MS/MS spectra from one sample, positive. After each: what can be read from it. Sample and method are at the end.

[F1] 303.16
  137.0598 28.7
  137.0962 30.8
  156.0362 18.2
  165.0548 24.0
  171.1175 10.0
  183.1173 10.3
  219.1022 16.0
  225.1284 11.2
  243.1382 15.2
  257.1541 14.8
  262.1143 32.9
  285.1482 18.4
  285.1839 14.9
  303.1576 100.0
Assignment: Low-mass fragments fit 171.1175 C13H15+, 137.0962 C9H13O+. Formula: undetermined. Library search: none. RT 9.2 min.

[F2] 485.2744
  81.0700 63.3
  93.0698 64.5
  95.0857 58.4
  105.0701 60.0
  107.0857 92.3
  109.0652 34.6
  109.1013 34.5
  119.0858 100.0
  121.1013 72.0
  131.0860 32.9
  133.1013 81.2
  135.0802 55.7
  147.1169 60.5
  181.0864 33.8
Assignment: Low-mass fragments fit 147.1169 C11H15+, 135.0802 C9H11O+, 133.1013 C10H13+, 131.0860 C10H11+, 121.1013 C9H13+, 119.0858 C9H11+, 109.1013 C8H13+, 109.0652 C7H9O+, 107.0857 C8H11+, 105.0701 C8H9+, 95.0857 C7H11+, 93.0698 C7H9+, 81.0700 C6H9+. Formula: undetermined. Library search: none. RT 9.2 min.

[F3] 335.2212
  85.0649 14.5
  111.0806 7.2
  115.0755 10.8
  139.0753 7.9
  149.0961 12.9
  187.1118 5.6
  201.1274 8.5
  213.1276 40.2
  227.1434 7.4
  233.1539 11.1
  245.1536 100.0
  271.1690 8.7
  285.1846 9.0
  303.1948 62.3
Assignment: Low-mass fragments fit 149.0961 C10H13O+, 115.0755 C6H11O2+, 111.0806 C7H11O+, 85.0649 C5H9O+. Formula: undetermined. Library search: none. RT 9.2 min.

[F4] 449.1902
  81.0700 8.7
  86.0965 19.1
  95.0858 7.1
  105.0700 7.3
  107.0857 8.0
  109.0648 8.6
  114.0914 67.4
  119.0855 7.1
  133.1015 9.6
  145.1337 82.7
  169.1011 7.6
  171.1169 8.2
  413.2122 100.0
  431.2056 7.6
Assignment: Low-mass fragments fit 171.1169 C13H15+, 169.1011 C13H13+, 145.1337 C7H17N2O+, 133.1015 C10H13+, 119.0855 C9H11+, 114.0914 C6H12NO+, 109.0648 C7H9O+, 107.0857 C8H11+, 105.0700 C8H9+, 95.0858 C7H11+, 86.0965 C5H12N+, 81.0700 C6H9+. Possible markers: 86.0965 (leucine or isoleucine immonium). Formula: undetermined. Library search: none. RT 9.2 min.

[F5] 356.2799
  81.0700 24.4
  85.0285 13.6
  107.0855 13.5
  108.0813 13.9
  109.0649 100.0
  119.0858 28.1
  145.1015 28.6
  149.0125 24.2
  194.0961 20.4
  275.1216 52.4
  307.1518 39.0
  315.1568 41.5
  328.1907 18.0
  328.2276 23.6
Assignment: Low-mass fragments fit 119.0858 C9H11+, 109.0649 C7H9O+, 108.0813 C7H10N+, 107.0855 C8H11+, 85.0285 C4H5O2+, 81.0700 C6H9+. Formula: undetermined. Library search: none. RT 9.3 min.

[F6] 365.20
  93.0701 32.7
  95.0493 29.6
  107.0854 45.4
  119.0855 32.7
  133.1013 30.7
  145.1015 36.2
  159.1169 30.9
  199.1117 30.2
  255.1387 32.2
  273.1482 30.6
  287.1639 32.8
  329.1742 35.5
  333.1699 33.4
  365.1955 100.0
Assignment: Probably not a sample metabolite as such: calcium adduct ion, CaC16H36NO3Cl+. RT 9.3 min.

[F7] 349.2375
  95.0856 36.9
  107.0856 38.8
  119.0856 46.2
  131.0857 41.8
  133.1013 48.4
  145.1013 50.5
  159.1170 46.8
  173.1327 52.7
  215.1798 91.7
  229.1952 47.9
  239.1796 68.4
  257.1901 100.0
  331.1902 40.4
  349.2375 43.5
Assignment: Low-mass fragments fit 173.1327 C13H17+, 159.1170 C12H15+, 133.1013 C10H13+, 131.0857 C10H11+, 119.0856 C9H11+, 107.0856 C8H11+, 95.0856 C7H11+. Formula: undetermined. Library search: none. RT 9.3 min.

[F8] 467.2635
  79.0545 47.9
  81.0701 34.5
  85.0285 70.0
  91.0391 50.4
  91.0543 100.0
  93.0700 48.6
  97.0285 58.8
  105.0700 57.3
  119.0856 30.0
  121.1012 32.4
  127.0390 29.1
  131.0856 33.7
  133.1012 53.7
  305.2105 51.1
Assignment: Low-mass fragments fit 133.1012 C10H13+, 131.0856 C10H11+, 127.0390 C6H7O3+, 121.1012 C9H13+, 119.0856 C9H11+, 105.0700 C8H9+, 97.0285 C5H5O2+, 93.0700 C7H9+, 91.0543 C7H7+, 91.0391 C3H7O3+, 85.0285 C4H5O2+, 81.0701 C6H9+, 79.0545 C6H7+. Possible markers: 91.0543 (benzyl or tropylium). Formula: undetermined. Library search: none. RT 9.3 min.

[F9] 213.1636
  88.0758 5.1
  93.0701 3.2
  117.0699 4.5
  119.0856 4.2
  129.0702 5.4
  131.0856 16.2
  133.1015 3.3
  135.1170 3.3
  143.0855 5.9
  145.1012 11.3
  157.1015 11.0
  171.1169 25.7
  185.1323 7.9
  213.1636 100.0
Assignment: Low-mass fragments fit 171.1169 C13H15+, 143.0855 C11H11+, 135.1170 C10H15+, 133.1015 C10H13+, 131.0856 C10H11+, 129.0702 C10H9+, 119.0856 C9H11+, 117.0699 C9H9+, 93.0701 C7H9+. Formula: undetermined. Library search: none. RT 9.3 min.

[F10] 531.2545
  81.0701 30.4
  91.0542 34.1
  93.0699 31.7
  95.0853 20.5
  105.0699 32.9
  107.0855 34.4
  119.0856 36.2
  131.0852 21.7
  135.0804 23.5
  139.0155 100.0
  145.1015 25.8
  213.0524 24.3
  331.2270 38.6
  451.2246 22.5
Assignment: Low-mass fragments fit 135.0804 C9H11O+, 131.0852 C10H11+, 119.0856 C9H11+, 107.0855 C8H11+, 105.0699 C8H9+, 95.0853 C7H11+, 93.0699 C7H9+, 91.0542 C7H7+, 81.0701 C6H9+. Possible markers: 91.0542 (benzyl or tropylium). Formula: undetermined. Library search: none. RT 9.4 min.

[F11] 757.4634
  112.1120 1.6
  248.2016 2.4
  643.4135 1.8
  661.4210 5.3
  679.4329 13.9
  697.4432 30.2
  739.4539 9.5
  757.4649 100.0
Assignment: Low-mass fragments fit 112.1120 C7H14N+. Formula: undetermined. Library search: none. RT 9.4 min.

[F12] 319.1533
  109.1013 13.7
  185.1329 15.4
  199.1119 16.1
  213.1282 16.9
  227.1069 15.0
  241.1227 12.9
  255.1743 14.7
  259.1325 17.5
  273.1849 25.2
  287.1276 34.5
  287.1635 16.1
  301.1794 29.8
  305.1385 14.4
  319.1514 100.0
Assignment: Low-mass fragments fit 109.1013 C8H13+. Formula: undetermined. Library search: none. RT 9.4 min.

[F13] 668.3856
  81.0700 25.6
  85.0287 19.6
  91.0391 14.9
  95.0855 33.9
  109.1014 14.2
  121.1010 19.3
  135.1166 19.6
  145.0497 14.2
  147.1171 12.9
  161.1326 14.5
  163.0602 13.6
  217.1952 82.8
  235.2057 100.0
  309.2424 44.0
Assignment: Low-mass fragments fit 163.0602 C6H11O5+, 161.1326 C12H17+, 147.1171 C11H15+, 145.0497 C6H9O4+, 135.1166 C10H15+, 121.1010 C9H13+, 109.1014 C8H13+, 95.0855 C7H11+, 91.0391 C3H7O3+, 85.0287 C4H5O2+, 81.0700 C6H9+. Formula: undetermined. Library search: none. RT 9.4 min.

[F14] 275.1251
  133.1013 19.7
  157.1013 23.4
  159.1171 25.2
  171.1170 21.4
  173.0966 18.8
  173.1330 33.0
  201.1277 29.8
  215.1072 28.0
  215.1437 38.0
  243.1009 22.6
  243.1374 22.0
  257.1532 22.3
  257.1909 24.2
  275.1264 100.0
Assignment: Low-mass fragments fit 173.1330 C13H17+, 159.1171 C12H15+, 133.1013 C10H13+. Formula: undetermined. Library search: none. RT 9.5 min.

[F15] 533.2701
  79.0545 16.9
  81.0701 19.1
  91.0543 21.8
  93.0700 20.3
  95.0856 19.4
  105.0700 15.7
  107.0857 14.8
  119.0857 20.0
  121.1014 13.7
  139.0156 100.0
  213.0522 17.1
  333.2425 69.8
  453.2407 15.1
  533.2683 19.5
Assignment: Low-mass fragments fit 121.1014 C9H13+, 119.0857 C9H11+, 107.0857 C8H11+, 105.0700 C8H9+, 95.0856 C7H11+, 93.0700 C7H9+, 91.0543 C7H7+, 81.0701 C6H9+, 79.0545 C6H7+. Possible markers: 91.0543 (benzyl or tropylium). Formula: undetermined. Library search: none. RT 9.5 min.

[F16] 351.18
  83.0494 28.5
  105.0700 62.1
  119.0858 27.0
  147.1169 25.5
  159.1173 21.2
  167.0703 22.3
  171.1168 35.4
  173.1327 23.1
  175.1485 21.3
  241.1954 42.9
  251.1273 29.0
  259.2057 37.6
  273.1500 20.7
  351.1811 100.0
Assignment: Low-mass fragments fit 173.1327 C13H17+, 171.1168 C13H15+, 159.1173 C12H15+, 147.1169 C11H15+, 119.0858 C9H11+, 105.0700 C8H9+, 83.0494 C5H7O+. Formula: undetermined. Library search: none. RT 9.5 min.

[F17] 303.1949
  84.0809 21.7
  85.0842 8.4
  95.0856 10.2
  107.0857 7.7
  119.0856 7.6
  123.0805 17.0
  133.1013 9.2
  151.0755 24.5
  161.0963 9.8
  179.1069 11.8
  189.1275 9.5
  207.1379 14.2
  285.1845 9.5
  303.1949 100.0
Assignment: Low-mass fragments fit 133.1013 C10H13+, 123.0805 C8H11O+, 119.0856 C9H11+, 107.0857 C8H11+, 95.0856 C7H11+, 84.0809 C5H10N+. Possible markers: 84.0809 (lysine or pipecolate immonium). Formula: undetermined. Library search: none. RT 9.6 min.

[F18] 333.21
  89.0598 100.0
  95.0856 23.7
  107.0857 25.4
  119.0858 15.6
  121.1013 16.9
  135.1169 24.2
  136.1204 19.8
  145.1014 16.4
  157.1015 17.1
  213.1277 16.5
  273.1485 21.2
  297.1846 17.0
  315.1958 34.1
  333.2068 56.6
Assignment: Low-mass fragments fit 135.1169 C10H15+, 121.1013 C9H13+, 119.0858 C9H11+, 107.0857 C8H11+, 95.0856 C7H11+, 89.0598 C4H9O2+. Possible markers: 89.0598 (polyethylene glycol unit). Formula: undetermined. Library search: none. RT 9.6 min.

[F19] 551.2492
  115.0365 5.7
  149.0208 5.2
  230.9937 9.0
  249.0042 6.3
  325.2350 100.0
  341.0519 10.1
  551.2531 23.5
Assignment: Formula: undetermined. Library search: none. RT 9.6 min.

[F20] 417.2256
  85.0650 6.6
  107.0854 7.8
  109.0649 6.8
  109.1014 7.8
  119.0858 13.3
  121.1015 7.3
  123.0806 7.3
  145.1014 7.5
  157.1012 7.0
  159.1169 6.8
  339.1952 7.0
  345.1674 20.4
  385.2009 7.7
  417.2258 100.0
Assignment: Low-mass fragments fit 159.1169 C12H15+, 123.0806 C8H11O+, 121.1015 C9H13+, 119.0858 C9H11+, 109.1014 C8H13+, 109.0649 C7H9O+, 107.0854 C8H11+, 85.0650 C5H9O+. Formula: undetermined. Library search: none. RT 9.7 min.

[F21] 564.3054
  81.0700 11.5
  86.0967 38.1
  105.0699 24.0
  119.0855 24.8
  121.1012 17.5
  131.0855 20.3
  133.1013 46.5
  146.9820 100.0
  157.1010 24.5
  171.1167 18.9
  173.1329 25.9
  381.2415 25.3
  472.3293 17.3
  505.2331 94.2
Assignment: Low-mass fragments fit 173.1329 C13H17+, 171.1167 C13H15+, 133.1013 C10H13+, 131.0855 C10H11+, 121.1012 C9H13+, 119.0855 C9H11+, 105.0699 C8H9+, 86.0967 C5H12N+, 81.0700 C6H9+. Formula: undetermined. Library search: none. RT 9.7 min.

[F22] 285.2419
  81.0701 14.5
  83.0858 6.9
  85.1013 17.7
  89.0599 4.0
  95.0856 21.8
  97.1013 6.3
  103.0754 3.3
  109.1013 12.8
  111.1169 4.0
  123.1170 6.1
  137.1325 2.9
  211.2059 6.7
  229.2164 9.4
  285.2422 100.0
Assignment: Low-mass fragments fit 137.1325 C10H17+, 123.1170 C9H15+, 111.1169 C8H15+, 109.1013 C8H13+, 103.0754 C5H11O2+, 97.1013 C7H13+, 95.0856 C7H11+, 89.0599 C4H9O2+, 85.1013 C6H13+, 83.0858 C6H11+, 81.0701 C6H9+. Possible markers: 89.0599 (polyethylene glycol unit). Formula: undetermined. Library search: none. RT 9.7 min.

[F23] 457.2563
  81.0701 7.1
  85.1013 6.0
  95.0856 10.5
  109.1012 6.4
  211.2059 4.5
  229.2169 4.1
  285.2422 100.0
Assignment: Low-mass fragments fit 109.1012 C8H13+, 95.0856 C7H11+, 85.1013 C6H13+, 81.0701 C6H9+. Formula: undetermined. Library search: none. RT 9.7 min.

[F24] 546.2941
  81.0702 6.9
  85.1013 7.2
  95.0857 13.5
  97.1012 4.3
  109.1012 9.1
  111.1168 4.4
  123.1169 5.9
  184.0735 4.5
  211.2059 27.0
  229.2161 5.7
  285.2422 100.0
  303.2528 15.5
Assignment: Low-mass fragments fit 123.1169 C9H15+, 109.1012 C8H13+, 95.0857 C7H11+, 85.1013 C6H13+, 81.0702 C6H9+. Formula: undetermined. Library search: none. RT 9.7 min.

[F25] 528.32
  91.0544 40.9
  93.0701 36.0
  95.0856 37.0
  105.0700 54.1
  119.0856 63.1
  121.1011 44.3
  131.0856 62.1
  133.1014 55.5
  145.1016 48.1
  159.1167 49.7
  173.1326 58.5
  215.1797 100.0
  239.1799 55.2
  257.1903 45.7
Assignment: Low-mass fragments fit 173.1326 C13H17+, 159.1167 C12H15+, 133.1014 C10H13+, 131.0856 C10H11+, 121.1011 C9H13+, 119.0856 C9H11+, 105.0700 C8H9+, 95.0856 C7H11+, 93.0701 C7H9+, 91.0544 C7H7+. Possible markers: 91.0544 (benzyl or tropylium). Formula: undetermined. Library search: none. RT 9.7 min.

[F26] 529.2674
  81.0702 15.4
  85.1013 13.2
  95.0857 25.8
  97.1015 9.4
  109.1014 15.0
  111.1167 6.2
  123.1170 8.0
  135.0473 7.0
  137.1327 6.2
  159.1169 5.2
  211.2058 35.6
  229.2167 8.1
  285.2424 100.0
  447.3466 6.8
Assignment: Low-mass fragments fit 159.1169 C12H15+, 137.1327 C10H17+, 123.1170 C9H15+, 111.1167 C8H15+, 109.1014 C8H13+, 97.1015 C7H13+, 95.0857 C7H11+, 85.1013 C6H13+, 81.0702 C6H9+. Formula: undetermined. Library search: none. RT 9.8 min.

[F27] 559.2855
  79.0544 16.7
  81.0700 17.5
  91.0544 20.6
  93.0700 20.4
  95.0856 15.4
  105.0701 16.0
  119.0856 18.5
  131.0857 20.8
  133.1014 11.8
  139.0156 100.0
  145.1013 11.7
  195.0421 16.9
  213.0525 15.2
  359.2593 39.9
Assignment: Low-mass fragments fit 133.1014 C10H13+, 131.0857 C10H11+, 119.0856 C9H11+, 105.0701 C8H9+, 95.0856 C7H11+, 93.0700 C7H9+, 91.0544 C7H7+, 81.0700 C6H9+, 79.0544 C6H7+. Possible markers: 91.0544 (benzyl or tropylium). Formula: undetermined. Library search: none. RT 9.8 min.

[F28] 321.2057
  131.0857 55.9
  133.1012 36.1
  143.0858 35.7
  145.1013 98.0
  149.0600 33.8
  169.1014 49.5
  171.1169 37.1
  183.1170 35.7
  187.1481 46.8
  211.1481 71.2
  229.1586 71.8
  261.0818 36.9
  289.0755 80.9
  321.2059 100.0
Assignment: Low-mass fragments fit 171.1169 C13H15+, 143.0858 C11H11+, 133.1012 C10H13+, 131.0857 C10H11+. Formula: undetermined. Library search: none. RT 9.8 min.

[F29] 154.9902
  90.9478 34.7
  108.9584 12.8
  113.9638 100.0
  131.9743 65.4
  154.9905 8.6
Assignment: Probably not a sample metabolite as such: iron adduct ion, FeC4H7N2O+. RT 9.8 min.

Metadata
Source given for the study: environmental samples
MS platform: Q Exactive
Preparation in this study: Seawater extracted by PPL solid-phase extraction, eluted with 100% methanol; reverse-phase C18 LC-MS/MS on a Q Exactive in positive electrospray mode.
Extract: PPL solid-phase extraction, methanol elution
Material: seawater dissolved organic matter
Method: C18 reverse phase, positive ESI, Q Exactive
Latitude and longitude as deposited: 34.85 N, 121.44 W
Study: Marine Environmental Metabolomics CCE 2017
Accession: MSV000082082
